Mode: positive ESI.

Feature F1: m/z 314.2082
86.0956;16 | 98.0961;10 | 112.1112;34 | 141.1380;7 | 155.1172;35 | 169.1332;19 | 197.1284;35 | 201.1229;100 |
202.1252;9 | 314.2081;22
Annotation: Ion C15H28N3O4+, likely [M+H]+ of C15H27N3O4; structure open. tR 1.4 min.
Fragment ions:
314.2081 = C15H28N3O4+ (precursor)
201.1229 = C9H17N2O3+
197.1284 = C10H17N2O2+
169.1332 = C9H17N2O+
155.1172 = C8H15N2O+
141.1380 = C8H17N2+
112.1112 = C7H14N+
98.0961 = C6H12N+
86.0956 = C5H12N+

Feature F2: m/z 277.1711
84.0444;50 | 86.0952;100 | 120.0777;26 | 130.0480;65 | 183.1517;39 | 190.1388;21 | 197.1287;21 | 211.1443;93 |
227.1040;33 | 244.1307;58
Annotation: Small ions: 86.0952 C5H12N+, 84.0444 C4H6NO+. Commonly read as 86.0952 (leucine or isoleucine immonium), 84.0444 (glutamate or glutamine fragment), though other structures fit. No formula scored well. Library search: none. tR 1.4 min.

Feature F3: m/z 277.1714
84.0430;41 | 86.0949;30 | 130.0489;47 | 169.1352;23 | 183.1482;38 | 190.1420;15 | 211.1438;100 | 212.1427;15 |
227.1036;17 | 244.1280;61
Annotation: Small ions: 86.0949 C5H12N+. Commonly read as 86.0949 (leucine or isoleucine immonium), though other structures fit. No formula scored well. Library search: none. tR 1.4 min.

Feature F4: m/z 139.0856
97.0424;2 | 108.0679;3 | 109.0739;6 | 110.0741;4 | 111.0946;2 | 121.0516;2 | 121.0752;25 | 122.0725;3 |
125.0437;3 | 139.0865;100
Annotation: Ion C7H11N2O+, likely [M+H]+ of C7H10N2O; structure open. A better scan would help confirm this. tR 1.5 min.
Structure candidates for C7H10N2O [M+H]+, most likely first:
2-(3-methylpyrazin-2-yl)ethanol, Cc1nccnc1CCO, p=0.27
2-(6-methylpyrazin-2-yl)ethanol, Cc1cncc(CCO)n1, p=0.19
2-(5-methylpyrazin-2-yl)ethanol, Cc1cnc(CCO)cn1, p=0.04
3-(2-methyl-1H-imidazol-5-yl)prop-2-en-1-ol, Cc1ncc(C=CCO)[nH]1, p=0.03
something else, p=0.47
Fragment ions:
139.0865 = C7H11N2O+ (precursor)
121.0752 = C7H9N2+ (H2O lost)

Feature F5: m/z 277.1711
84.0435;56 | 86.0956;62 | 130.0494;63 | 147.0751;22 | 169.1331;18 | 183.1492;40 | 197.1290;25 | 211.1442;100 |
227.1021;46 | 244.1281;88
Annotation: Small ions: 86.0956 C5H12N+. Commonly read as 86.0956 (leucine or isoleucine immonium), though other structures fit. No formula scored well. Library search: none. tR 1.5 min.

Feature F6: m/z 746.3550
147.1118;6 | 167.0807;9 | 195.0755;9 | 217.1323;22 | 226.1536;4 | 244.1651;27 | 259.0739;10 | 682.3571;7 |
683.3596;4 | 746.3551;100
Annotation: Ion C35H52N7O9S+, likely [M+H]+ of C35H51N7O9S; structure open. tR 1.5 min.
Fragment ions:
746.3551 = C35H52N7O9S+ (precursor)
244.1651 = C11H22N3O3+
226.1536 = C11H20N3O2+
217.1323 = C13H17N2O+
195.0755 = C9H11N2O3+
167.0807 = C8H11N2O2+
147.1118 = C6H15N2O2+

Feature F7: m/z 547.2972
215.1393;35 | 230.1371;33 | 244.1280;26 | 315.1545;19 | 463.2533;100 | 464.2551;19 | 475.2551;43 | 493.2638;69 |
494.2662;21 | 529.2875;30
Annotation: Ion C24H43N4O10+, likely [M+H]+ of C24H42N4O10; structure open. tR 1.5 min.
Fragment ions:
529.2875 = C24H41N4O9+ (H2O lost)
493.2638 = C24H37N4O7+ (3 H2O lost)
315.1545 = C14H23N2O6+
244.1280 = C10H18N3O4+
230.1371 = C11H20NO4+
215.1393 = C10H19N2O3+

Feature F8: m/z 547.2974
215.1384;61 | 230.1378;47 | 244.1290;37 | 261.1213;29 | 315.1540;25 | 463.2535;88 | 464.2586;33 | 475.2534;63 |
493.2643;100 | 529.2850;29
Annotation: Ion C24H43N4O10+, likely [M+H]+ of C24H42N4O10; structure open. tR 1.5 min.
Fragment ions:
529.2850 = C24H41N4O9+ (H2O lost)
493.2643 = C24H37N4O7+ (3 H2O lost)
315.1540 = C14H23N2O6+
244.1290 = C10H18N3O4+
230.1378 = C11H20NO4+
215.1384 = C10H19N2O3+

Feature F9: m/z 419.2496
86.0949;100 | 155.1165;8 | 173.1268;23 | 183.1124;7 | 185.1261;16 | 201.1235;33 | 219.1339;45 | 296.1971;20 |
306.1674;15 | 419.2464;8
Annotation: Small ions: 86.0949 C5H12N+. Commonly read as 86.0949 (leucine or isoleucine immonium), though other structures fit. Formula candidates: C18H35N4O7+, score 0.18. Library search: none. tR 1.5 min.

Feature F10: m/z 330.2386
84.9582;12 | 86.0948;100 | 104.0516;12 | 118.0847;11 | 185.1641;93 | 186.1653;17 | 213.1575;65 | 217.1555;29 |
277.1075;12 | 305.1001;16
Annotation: [M+H]+ of C16H31N3O4; a weak lead is Ile-Val-Val, CCC(C)C(N)C(=O)NC(C(=O)NC(C(=O)O)C(C)C)C(C)C or something close to it. tR 1.6 min.
Structure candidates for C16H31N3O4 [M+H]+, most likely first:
Ile-Val-Val, CCC(C)C(N)C(=O)NC(C(=O)NC(C(=O)O)C(C)C)C(C)C, p=0.21
Leu-Val-Val, CC(C)CC(N)C(=O)NC(C(=O)NC(C(=O)O)C(C)C)C(C)C, p=0.19
Val-Leu-Val, CC(C)CC(NC(=O)C(N)C(C)C)C(=O)NC(C(=O)O)C(C)C, p=0.03
something else, p=0.57
Fragment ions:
217.1555 = C10H21N2O3+
213.1575 = C11H21N2O2+
185.1641 = C10H21N2O+
118.0847 = C5H12NO2+
86.0948 = C5H12N+

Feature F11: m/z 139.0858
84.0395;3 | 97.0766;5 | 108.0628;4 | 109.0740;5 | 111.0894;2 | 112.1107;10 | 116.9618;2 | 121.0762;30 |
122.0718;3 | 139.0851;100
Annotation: Ion C7H11N2O+, likely [M+H]+ of C7H10N2O; structure open. A better scan would help confirm this. tR 1.6 min.
Fragment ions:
139.0851 = C7H11N2O+ (precursor)
121.0762 = C7H9N2+ (H2O lost)
97.0766 = C5H9N2+ (C2H2O lost)

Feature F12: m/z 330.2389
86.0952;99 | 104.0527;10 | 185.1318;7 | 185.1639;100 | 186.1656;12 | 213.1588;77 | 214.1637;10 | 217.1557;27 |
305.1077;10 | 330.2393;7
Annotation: [M+H]+ of C16H31N3O4; a weak lead is Ile-Val-Val, CCC(C)C(N)C(=O)NC(C(=O)NC(C(=O)O)C(C)C)C(C)C or something close to it. Class: Polypeptides. tR 1.6 min.
Structure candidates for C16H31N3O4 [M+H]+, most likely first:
Ile-Val-Val, CCC(C)C(N)C(=O)NC(C(=O)NC(C(=O)O)C(C)C)C(C)C, p=0.21
Leu-Val-Val, CC(C)CC(N)C(=O)NC(C(=O)NC(C(=O)O)C(C)C)C(C)C, p=0.19
Val-Leu-Val, CC(C)CC(NC(=O)C(N)C(C)C)C(=O)NC(C(=O)O)C(C)C, p=0.03
something else, p=0.57
Fragment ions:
330.2393 = C16H32N3O4+ (precursor)
217.1557 = C10H21N2O3+
213.1588 = C11H21N2O2+
185.1639 = C10H21N2O+
185.1318 = C14H17+
86.0952 = C5H12N+

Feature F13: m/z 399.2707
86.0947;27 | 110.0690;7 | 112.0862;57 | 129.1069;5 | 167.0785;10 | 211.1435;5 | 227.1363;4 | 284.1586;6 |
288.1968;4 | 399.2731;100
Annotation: Small ions: 86.0947 C5H12N+. Commonly read as 86.0947 (leucine or isoleucine immonium), though other structures fit. No formula scored well. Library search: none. tR 1.6 min.

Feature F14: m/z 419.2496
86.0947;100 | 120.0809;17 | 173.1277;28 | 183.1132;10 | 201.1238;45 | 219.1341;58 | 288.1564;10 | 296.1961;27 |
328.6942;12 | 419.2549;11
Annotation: Small ions: 120.0809 C8H10N+, 86.0947 C5H12N+. Commonly read as 120.0809 (phenylalanine immonium), 86.0947 (leucine or isoleucine immonium), though other structures fit. No formula scored well. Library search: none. tR 1.6 min.

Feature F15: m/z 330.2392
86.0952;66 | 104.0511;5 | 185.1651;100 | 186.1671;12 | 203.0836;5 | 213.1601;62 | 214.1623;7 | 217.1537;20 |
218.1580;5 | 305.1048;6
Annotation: [M+H]+ of C16H31N3O4; a weak lead is Ile-Val-Val, CCC(C)C(N)C(=O)NC(C(=O)NC(C(=O)O)C(C)C)C(C)C or something close to it. tR 1.6 min.
Structure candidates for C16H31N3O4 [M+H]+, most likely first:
Ile-Val-Val, CCC(C)C(N)C(=O)NC(C(=O)NC(C(=O)O)C(C)C)C(C)C, p=0.22
Leu-Val-Val, CC(C)CC(N)C(=O)NC(C(=O)NC(C(=O)O)C(C)C)C(C)C, p=0.19
Val-Leu-Val, CC(C)CC(NC(=O)C(N)C(C)C)C(=O)NC(C(=O)O)C(C)C, p=0.03
something else, p=0.56
Fragment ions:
217.1537 = C10H21N2O3+
213.1601 = C11H21N2O2+
185.1651 = C10H21N2O+
86.0952 = C5H12N+

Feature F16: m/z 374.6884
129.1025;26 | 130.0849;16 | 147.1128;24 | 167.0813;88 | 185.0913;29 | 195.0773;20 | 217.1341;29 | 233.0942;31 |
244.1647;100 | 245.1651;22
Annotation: No formula scored well. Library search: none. tR 1.6 min.

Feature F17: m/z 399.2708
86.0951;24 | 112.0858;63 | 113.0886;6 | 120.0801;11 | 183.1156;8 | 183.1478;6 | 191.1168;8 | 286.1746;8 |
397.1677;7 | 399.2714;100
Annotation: Small ions: 86.0951 C5H12N+. Commonly read as 86.0951 (leucine or isoleucine immonium), though other structures fit. No formula scored well. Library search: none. tR 1.6 min.

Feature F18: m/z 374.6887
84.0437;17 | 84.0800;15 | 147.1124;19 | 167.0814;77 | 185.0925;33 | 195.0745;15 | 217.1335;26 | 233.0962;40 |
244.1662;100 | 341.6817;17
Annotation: Small ions: 84.0800 C5H10N+. No formula scored well. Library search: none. tR 1.6 min.

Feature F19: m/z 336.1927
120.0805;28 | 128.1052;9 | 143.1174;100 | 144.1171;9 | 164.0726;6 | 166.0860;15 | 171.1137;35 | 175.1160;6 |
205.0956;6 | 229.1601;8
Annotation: Ion formula probably C17H26N3O4+. tR 1.6 min.
Structure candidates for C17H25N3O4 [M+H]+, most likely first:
Gly-Leu-Phe, CC(C)CC(NC(=O)CN)C(=O)NC(Cc1ccccc1)C(=O)O, p=0.20
Val-Ala-Phe, CC(NC(=O)C(N)C(C)C)C(=O)NC(Cc1ccccc1)C(=O)O, p=0.08
Gly-Ile-Phe, CCC(C)C(NC(=O)CN)C(=O)NC(Cc1ccccc1)C(=O)O, p=0.03
Ala-Val-Phe, CC(N)C(=O)NC(C(=O)NC(Cc1ccccc1)C(=O)O)C(C)C, p=0.03
something else, p=0.66
Fragment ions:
229.1601 = C16H21O+
205.0956 = C11H13N2O2+
171.1137 = C8H15N2O2+
166.0860 = C9H12NO2+
143.1174 = C7H15N2O+
128.1052 = C7H14NO+
120.0805 = C8H10N+

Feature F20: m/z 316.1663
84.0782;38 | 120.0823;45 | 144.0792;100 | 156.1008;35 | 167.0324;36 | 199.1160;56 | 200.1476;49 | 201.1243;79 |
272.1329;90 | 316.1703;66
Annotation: No formula scored well. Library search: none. tR 1.6 min.

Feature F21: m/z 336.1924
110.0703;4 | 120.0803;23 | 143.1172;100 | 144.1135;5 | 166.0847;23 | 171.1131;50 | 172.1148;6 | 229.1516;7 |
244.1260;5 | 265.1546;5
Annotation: Ion formula probably C17H26N3O4+. tR 1.6 min.
Structure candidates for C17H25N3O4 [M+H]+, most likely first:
Gly-Leu-Phe, CC(C)CC(NC(=O)CN)C(=O)NC(Cc1ccccc1)C(=O)O, p=0.20
Gly-Ile-Phe, CCC(C)C(NC(=O)CN)C(=O)NC(Cc1ccccc1)C(=O)O, p=0.05
Ala-Val-Phe, CC(N)C(=O)NC(C(=O)NC(Cc1ccccc1)C(=O)O)C(C)C, p=0.05
CC(=O)NCCCCC(N)C(=O)NC(Cc1ccccc1)C(=O)O (in silico), p=0.04
something else, p=0.66
Fragment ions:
265.1546 = C14H21N2O3+ (C3H5NO lost)
171.1131 = C8H15N2O2+
166.0847 = C9H12NO2+
144.1135 = C6H14N3O+
143.1172 = C7H15N2O+
120.0803 = C8H10N+
110.0703 = C5H8N3+

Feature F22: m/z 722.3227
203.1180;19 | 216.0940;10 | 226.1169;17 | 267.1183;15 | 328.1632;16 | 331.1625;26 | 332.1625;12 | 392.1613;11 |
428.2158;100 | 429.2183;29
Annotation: Ion C32H48N7O10S+, likely [M+H]+ of C32H47N7O10S; structure open. tR 1.6 min.
Structure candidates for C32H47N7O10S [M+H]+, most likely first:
CS(=O)CCC(N)C(=O)NC(Cc1ccccc1)C(=O)N1CCCC1C(=O)N1CCCC1C(=O)NC(CCC(N)=O)C(=O)NC(CO)C(=O)O (in silico), p=0.20
something else, p=0.80
Fragment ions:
226.1169 = C10H16N3O3+
203.1180 = C12H15N2O+

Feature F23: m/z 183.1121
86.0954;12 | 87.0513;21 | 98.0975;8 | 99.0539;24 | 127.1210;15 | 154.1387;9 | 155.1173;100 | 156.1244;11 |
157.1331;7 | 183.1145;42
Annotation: Ion formula probably C9H15N2O2+. tR 1.7 min.
Fragment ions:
183.1145 = C9H15N2O2+ (precursor)
155.1173 = C8H15N2O+ (CO lost)
127.1210 = C7H15N2+ (C2O2 lost)
99.0539 = C4H7N2O+ (C5H8O lost)
98.0975 = C6H12N+ (C3H3NO2 lost)
86.0954 = C5H12N+ (C4H3NO2 lost)

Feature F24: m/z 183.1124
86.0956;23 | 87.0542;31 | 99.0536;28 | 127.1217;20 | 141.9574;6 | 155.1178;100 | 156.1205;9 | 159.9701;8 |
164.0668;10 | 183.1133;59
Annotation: Ion C9H15N2O2+, likely [M+H]+ of C9H14N2O2; structure open. tR 1.7 min.
Fragment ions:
183.1133 = C9H15N2O2+ (precursor)
155.1178 = C8H15N2O+ (CO lost)
127.1217 = C7H15N2+ (C2O2 lost)
99.0536 = C4H7N2O+ (C5H8O lost)
87.0542 = C3H7N2O+ (C6H8O lost)
86.0956 = C5H12N+ (C4H3NO2 lost)

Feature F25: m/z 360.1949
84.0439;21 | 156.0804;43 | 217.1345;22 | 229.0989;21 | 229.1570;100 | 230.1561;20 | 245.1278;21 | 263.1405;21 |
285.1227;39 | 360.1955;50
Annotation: Formula candidates: C17H31NO5P+, score 0.26. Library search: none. tR 1.7 min.

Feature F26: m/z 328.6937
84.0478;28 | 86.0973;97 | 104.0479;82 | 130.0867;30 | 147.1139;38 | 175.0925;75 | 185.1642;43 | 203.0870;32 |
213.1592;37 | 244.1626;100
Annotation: Small ions: 86.0973 C5H12N+. Commonly read as 86.0973 (leucine or isoleucine immonium), though other structures fit. No formula scored well. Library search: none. tR 1.7 min.

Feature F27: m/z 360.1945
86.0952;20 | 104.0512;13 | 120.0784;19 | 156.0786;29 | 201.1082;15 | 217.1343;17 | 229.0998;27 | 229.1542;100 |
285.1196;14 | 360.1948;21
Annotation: Ion formula probably C16H30N3O4S+. tR 1.7 min.
Structure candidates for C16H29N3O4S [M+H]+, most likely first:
Met-Pro-Ile, CCC(C)C(NC(=O)C1CCCN1C(=O)C(N)CCSC)C(=O)O, p=0.29
Met-Ile-Pro, CCC(C)C(NC(=O)C(N)CCSC)C(=O)N1CCCC1C(=O)O, p=0.11
Met-Pro-Leu, CSCCC(N)C(=O)N1CCCC1C(=O)NC(CC(C)C)C(=O)O, p=0.07
Met-Leu-Pro, CSCCC(N)C(=O)NC(CC(C)C)C(=O)N1CCCC1C(=O)O, p=0.04
something else, p=0.49
Fragment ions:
360.1948 = C16H30N3O4S+ (precursor)
229.1542 = C11H21N2O3+
229.0998 = C10H17N2O2S+
104.0512 = C4H10NS+
86.0952 = C5H12N+

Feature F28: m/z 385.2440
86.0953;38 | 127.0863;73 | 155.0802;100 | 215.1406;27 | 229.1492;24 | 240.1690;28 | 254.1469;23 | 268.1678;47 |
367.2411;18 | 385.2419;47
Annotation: Ion formula probably C18H33N4O5+. tR 1.7 min.
Fragment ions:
385.2419 = C18H33N4O5+ (precursor)
254.1469 = C12H20N3O3+
240.1690 = C12H22N3O2+
155.0802 = C7H11N2O2+
127.0863 = C6H11N2O+
86.0953 = C5H12N+

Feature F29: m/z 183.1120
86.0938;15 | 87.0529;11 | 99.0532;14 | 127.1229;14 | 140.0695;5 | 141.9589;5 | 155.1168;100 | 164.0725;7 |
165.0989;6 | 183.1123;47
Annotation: Ion formula probably C9H15N2O2+. tR 1.7 min.
Fragment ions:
183.1123 = C9H15N2O2+ (precursor)
155.1168 = C8H15N2O+ (CO lost)
140.0695 = C7H10NO2+ (C2H5N lost)
127.1229 = C7H15N2+ (C2O2 lost)

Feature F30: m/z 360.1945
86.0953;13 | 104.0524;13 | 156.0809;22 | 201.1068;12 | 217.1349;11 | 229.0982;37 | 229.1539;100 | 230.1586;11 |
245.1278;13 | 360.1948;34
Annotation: Ion formula probably C16H30N3O4S+. tR 1.7 min.
Structure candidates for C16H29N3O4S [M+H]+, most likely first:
Met-Pro-Ile, CCC(C)C(NC(=O)C1CCCN1C(=O)C(N)CCSC)C(=O)O, p=0.38
Met-Pro-Leu, CSCCC(N)C(=O)N1CCCC1C(=O)NC(CC(C)C)C(=O)O, p=0.05
Met-Ile-Pro, CCC(C)C(NC(=O)C(N)CCSC)C(=O)N1CCCC1C(=O)O, p=0.04
something else, p=0.53
Fragment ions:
360.1948 = C16H30N3O4S+ (precursor)
245.1278 = C14H17N2O2+
229.1539 = C11H21N2O3+
229.0982 = C10H17N2O2S+
201.1068 = C9H17N2OS+
156.0809 = C11H10N+
104.0524 = C4H10NS+
86.0953 = C5H12N+

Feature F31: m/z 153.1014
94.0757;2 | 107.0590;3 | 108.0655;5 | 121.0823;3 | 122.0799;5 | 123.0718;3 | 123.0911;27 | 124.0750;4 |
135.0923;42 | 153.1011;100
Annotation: Ion C8H13N2O+, likely [M+H]+ of C8H12N2O; structure open. A better scan would help confirm this. tR 1.7 min.
Structure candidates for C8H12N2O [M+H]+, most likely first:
2-(3,6-dimethylpyrazin-2-yl)ethanol, Cc1cnc(C)c(CCO)n1, p=0.30
2-(5,6-dimethylpyrazin-2-yl)ethanol, Cc1ncc(CCO)nc1C, p=0.06
Cc1cnc(CCO)c(C)n1 (in silico), p=0.05
something else, p=0.59
Fragment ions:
153.1011 = C8H13N2O+ (precursor)
135.0923 = C8H11N2+ (H2O lost)
124.0750 = C7H10NO+ (CH3N lost)
123.0911 = C7H11N2+ (CH2O lost)
107.0590 = C6H7N2+ (C2H6O lost)

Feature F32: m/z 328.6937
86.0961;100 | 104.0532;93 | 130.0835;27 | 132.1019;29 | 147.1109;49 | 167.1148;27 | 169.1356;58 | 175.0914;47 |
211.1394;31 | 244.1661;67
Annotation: Small ions: 86.0961 C5H12N+. Commonly read as 86.0961 (leucine or isoleucine immonium), though other structures fit. No formula scored well. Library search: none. tR 1.7 min.

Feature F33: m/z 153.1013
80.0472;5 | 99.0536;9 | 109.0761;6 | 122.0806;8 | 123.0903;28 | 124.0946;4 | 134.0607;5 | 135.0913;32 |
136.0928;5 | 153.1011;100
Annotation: Ion C8H13N2O+, likely [M+H]+ of C8H12N2O; structure open. A better scan would help confirm this. tR 1.7 min.
Structure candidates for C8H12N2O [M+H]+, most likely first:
CCc1cnc(CCO)cn1 (in silico), p=0.04
Cc1cnc(CCO)c(C)n1 (in silico), p=0.04
CCc1cncc(CCO)n1 (in silico), p=0.04
something else, p=0.88
Fragment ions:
153.1011 = C8H13N2O+ (precursor)
135.0913 = C8H11N2+ (H2O lost)
123.0903 = C7H11N2+ (CH2O lost)
109.0761 = C6H9N2+ (C2H4O lost)
99.0536 = C4H7N2O+ (C4H6 lost)

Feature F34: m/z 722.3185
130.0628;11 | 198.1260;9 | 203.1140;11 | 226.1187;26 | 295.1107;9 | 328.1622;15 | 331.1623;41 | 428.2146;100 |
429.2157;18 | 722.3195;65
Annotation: Ion C32H48N7O10S+, likely [M+H]+ of C32H47N7O10S; structure open. tR 1.7 min.
Structure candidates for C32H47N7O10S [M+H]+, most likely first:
CS(=O)CCC(N)C(=O)NC(Cc1ccccc1)C(=O)N1CCCC1C(=O)N1CCCC1C(=O)NC(CCC(N)=O)C(=O)NC(CO)C(=O)O (in silico), p=0.20
something else, p=0.80
Fragment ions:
722.3195 = C32H48N7O10S+ (precursor)
226.1187 = C10H16N3O3+
203.1140 = C7H15N4O3+
198.1260 = C14H16N+

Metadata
Source given for the study: Escherichia coli
Acquired on: maXis 4G
Extract: solid-phase extraction, methanol eluate
Material: culture supernatant
Medium: tryptic soy broth
Dataset: AMG Bloom Attack
